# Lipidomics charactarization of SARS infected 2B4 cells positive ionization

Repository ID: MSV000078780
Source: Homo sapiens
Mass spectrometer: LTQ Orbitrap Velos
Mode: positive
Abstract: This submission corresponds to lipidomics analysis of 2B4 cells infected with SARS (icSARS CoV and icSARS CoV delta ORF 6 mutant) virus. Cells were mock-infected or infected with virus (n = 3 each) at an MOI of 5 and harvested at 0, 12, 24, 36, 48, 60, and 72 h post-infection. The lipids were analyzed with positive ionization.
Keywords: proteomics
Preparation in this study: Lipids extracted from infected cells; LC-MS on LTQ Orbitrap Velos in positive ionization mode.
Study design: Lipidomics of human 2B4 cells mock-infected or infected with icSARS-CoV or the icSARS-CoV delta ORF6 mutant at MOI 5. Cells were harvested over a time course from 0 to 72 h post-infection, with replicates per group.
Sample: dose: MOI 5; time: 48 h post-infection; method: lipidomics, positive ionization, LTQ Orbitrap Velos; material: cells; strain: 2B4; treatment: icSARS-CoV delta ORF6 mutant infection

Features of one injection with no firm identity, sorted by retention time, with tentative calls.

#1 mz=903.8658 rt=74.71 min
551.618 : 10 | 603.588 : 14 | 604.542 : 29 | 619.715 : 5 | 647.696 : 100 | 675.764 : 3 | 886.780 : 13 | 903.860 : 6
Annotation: Best ion formula, uncertain: C59H115O5+. Another ion of the same compound would help confirm this.

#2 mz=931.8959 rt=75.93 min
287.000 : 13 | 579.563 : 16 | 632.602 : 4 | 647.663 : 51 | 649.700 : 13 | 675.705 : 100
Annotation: Best ion formula, uncertain: C61H119O5+. This scan alone may not settle the call.

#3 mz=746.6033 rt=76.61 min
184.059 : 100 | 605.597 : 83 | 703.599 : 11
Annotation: Precursor loses HNCO to 703.599. Formula candidates: C49H80NO4+ 0.27. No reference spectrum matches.

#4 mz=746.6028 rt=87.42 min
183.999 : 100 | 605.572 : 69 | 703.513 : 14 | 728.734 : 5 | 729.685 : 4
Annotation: Formula candidates: C42H85NO7P+ 0.11. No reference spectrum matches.

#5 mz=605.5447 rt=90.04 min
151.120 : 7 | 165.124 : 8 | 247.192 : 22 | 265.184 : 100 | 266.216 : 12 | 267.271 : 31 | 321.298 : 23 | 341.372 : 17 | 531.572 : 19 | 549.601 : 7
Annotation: The ion is C39H73O4+. This scan alone may not settle the call.
